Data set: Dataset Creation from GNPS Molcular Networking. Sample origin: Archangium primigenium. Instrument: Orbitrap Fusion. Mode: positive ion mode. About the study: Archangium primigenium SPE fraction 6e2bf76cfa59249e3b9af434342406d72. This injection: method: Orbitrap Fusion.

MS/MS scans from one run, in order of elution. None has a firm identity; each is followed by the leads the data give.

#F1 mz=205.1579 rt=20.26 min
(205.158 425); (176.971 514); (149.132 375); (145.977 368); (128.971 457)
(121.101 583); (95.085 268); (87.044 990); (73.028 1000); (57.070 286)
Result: Fragment formulas: 149.132 C11H17+, 121.101 C9H13+, 95.085 C7H11+, 57.070 C4H9+. Ion formula C14H21O+; adduct and structure open.

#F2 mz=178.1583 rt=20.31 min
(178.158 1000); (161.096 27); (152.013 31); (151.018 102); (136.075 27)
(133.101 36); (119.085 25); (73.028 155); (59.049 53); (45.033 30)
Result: Mass differences fit C2H7N to 133.101, C3H9N to 119.085. Assigned ions: 133.101 C10H13+, 119.085 C9H11+. Ion C12H20N+, likely [M+H]+ of C12H19N; structure open.

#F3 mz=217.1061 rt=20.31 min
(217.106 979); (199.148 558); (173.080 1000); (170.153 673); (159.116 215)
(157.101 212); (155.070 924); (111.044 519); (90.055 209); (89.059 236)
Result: Fragment formulas: 173.080 C8H13O4+, 155.070 C8H11O3+, 111.044 C6H7O2+, 89.059 C4H9O2+. [M+H]+ of C10H16O5; a weak lead is Lactone G (AA-DEG), O=C1CCCCC(=O)OCCOCCO1 or something close to it. Estimated probability 0.53.
Ranked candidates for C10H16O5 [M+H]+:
Lactone G (AA-DEG), O=C1CCCCC(=O)OCCOCCO1 0.25
none of these 0.75

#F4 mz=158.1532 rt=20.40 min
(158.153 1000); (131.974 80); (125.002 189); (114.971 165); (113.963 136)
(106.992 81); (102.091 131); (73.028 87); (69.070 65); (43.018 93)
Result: Mass differences fit C4H8 to 102.091. Main product ions: 102.091 C5H12NO+, 69.070 C5H9+, 43.018 C2H3O+. Ion C9H20NO+, likely [M+H]+ of C9H19NO; structure open.

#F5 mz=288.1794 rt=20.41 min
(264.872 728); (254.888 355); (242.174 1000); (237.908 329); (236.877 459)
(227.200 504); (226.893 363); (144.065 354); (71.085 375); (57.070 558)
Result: Mass differences fit CH2O2 to 242.174. Main product ions: 242.174 C13H24NO3+, 144.065 C6H10NO3+, 71.085 C5H11+, 57.070 C4H9+. Ion C14H26NO5+, likely [M+H]+ of C14H25NO5; structure open. Estimated probability 0.87.

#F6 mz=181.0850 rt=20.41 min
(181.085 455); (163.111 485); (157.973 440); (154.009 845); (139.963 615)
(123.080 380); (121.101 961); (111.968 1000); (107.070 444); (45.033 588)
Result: Fragments: 123.080 C8H11O+, 45.033 C2H5O+. Ion C10H13O3+, likely [M+H]+ of C10H12O3; structure open.

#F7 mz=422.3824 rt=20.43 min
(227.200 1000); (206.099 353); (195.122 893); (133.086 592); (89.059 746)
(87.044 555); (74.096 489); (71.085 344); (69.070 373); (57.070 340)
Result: Tentative composition C23H52NO5+. This spectrum alone may not be enough to confirm it. Estimated probability 0.73.

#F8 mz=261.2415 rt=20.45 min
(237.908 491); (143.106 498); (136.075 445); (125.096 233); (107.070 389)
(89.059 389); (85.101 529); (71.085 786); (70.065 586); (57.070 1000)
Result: By mass alone: 107.070 C4H11O3+, 89.059 C4H9O2+, 85.101 C6H13+, 71.085 C5H11+, 57.070 C4H9+. No confident formula. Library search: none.

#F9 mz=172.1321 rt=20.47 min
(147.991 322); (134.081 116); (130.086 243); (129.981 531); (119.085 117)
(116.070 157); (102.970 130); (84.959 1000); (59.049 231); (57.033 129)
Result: Mass differences fit C3H6 to 130.086, C4H8 to 116.070. Main product ions: 130.086 C6H12NO2+, 59.049 C3H7O+. Tentative composition C9H18NO2+. Much of the strong signal is not assigned to this ion.

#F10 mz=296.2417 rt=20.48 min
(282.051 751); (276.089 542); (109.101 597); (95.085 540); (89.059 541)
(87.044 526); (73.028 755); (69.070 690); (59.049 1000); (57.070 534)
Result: By mass alone: 109.101 C8H13+, 89.059 C4H9O2+, 73.028 C3H5O2+, 69.070 C5H9+, 59.049 C3H7O+. No confident formula. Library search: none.

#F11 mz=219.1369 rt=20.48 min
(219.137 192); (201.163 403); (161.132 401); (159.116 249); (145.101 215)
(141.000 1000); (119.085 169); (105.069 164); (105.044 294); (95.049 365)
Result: Mass differences fit C2H4O2 to 159.116. Fragment formulas: 161.132 C12H17+, 159.116 C12H15+, 95.049 C6H7O+. Ion C14H19O2+, likely [M+H]+ of C14H18O2; structure open. Estimated probability 0.77.

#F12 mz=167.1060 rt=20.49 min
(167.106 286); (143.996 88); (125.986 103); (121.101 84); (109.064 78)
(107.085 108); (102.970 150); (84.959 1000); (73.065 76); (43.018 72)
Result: Mass differences fit C2H4O2 to 107.085. Fragment formulas: 121.101 C9H13+, 109.064 C7H9O+, 107.085 C8H11+, 73.065 C4H9O+, 43.018 C2H3O+. Ion C10H15O2+, likely [M+H]+ of C10H14O2; structure open. Much of the strong signal is not assigned to this ion.

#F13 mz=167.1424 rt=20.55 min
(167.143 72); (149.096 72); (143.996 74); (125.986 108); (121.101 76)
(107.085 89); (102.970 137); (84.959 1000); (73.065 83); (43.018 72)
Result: Ion formula C11H19O+; adduct and structure open. Much of the strong signal is not assigned to this ion.

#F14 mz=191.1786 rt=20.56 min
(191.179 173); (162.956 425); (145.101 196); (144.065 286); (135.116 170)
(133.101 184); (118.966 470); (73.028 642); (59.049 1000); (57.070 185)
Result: Mass differences fit C4H8 to 135.116. Tentative composition C14H23+. This spectrum alone may not be enough to confirm it. Much of the strong signal is not assigned to this ion.

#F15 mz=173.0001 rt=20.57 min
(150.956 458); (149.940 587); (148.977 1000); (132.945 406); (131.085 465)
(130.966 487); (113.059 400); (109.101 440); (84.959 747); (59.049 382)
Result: No confident formula. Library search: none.

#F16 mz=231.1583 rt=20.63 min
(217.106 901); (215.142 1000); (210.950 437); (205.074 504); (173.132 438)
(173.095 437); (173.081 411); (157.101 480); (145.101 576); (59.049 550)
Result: Main product ions: 145.101 C11H13+, 59.049 C3H7O+. Tentative composition C12H23O4+. Estimated probability 0.88.

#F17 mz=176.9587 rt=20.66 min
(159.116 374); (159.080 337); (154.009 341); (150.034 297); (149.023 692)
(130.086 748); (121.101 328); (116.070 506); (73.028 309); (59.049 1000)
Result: No confident formula. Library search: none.

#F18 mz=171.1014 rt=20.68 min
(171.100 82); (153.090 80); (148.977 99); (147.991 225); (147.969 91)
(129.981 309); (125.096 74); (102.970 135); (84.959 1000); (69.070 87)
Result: Tentative composition C9H15O3+. This ion alone may not settle the call. Much of the strong signal is not assigned to this ion.

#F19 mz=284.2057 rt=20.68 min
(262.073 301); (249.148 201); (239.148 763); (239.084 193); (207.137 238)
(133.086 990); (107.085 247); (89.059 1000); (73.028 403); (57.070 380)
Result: Mass differences fit C2H7N to 239.148. Tentative composition C12H30NO6+. This spectrum alone may not be enough to confirm it. Estimated probability 0.78.
Ranked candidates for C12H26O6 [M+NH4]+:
3,6,9,12,15-Pentaoxaheptadecan-1-ol, CCOCCOCCOCCOCCOCCO 0.39
none of these 0.61

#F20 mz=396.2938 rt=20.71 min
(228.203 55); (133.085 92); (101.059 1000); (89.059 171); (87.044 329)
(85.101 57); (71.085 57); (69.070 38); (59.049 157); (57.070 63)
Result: Fragments: 101.059 C5H9O2+, 89.059 C4H9O2+, 87.044 C4H7O2+. Ion C19H42NO7+, likely [M+NH4]+ of C19H38O7; structure open. Estimated probability 0.85.

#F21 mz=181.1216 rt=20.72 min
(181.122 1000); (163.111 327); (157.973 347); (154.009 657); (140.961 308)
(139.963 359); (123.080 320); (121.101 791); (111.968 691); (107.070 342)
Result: Mass differences fit H2O to 163.111, C2H4O2 to 121.101. Main product ions: 163.111 C11H15O+, 123.080 C8H11O+, 121.101 C9H13+. Ion C11H17O2+, likely [M+H]+ of C11H16O2; structure open.

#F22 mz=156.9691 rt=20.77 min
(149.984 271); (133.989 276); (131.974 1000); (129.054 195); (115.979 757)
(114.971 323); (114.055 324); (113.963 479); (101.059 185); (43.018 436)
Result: Likely iron adduct ion: FeC3H5N2O2+. Estimated probability 0.97.

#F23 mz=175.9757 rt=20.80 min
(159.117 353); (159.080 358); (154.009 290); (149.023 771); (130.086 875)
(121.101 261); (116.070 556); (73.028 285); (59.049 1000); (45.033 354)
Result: No confident formula. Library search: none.

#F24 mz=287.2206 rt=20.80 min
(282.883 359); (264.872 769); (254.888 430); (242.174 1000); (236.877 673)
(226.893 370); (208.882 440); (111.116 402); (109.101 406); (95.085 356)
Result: Fragment formulas: 111.116 C8H15+, 109.101 C8H13+. Ion C16H31O4+, likely [M+H]+ of C16H30O4; structure open. Much of the strong signal is not assigned to this ion.

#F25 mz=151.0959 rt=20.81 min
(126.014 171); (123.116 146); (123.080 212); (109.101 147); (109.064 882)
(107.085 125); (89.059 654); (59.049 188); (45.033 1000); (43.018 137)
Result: Fragment formulas: 89.059 C4H9O2+, 45.033 C2H5O+. Ion formula C6H15O4+; adduct and structure open. May be an in-source fragment.

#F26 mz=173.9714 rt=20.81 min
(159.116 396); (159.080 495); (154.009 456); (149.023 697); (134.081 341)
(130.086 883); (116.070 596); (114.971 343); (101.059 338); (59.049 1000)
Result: No confident formula. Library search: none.

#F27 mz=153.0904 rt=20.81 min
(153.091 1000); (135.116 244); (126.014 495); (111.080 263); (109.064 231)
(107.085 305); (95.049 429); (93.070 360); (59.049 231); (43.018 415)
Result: Mass differences fit C2H2O to 111.080, CH2O2 to 107.085, C2H4O2 to 93.070. Fragment formulas: 111.080 C7H11O+, 109.064 C7H9O+, 107.085 C8H11+, 95.049 C6H7O+, 93.070 C7H9+, 43.018 C2H3O+. Ion C9H13O2+, likely [M+H]+ of C9H12O2; structure open. Estimated probability 0.94.

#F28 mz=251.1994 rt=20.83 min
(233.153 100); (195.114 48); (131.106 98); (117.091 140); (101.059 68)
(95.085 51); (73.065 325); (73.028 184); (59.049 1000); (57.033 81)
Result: Peaks explained: 131.106 C7H15O2+, 117.091 C6H13O2+, 73.065 C4H9O+, 73.028 C3H5O2+, 59.049 C3H7O+, 57.033 C3H5O+. Ion C16H27O2+, likely [M+H]+ of C16H26O2; structure open. Estimated probability 0.78.

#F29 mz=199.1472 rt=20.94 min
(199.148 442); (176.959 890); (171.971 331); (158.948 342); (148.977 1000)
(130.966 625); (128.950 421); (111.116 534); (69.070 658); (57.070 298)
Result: Main product ions: 111.116 C8H15+, 69.070 C5H9+. Tentative composition C15H19+. Much of the strong signal is not assigned to this ion.

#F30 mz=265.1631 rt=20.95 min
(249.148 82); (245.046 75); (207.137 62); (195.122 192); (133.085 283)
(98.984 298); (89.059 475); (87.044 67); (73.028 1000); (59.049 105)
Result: Assigned ions: 195.122 C8H19O5+, 133.085 C6H13O3+, 89.059 C4H9O2+, 87.044 C4H7O2+, 73.028 C3H5O2+, 59.049 C3H7O+. Ion C12H25O6+, likely [M+H]+ of C12H24O6; structure open. Estimated probability 0.78.
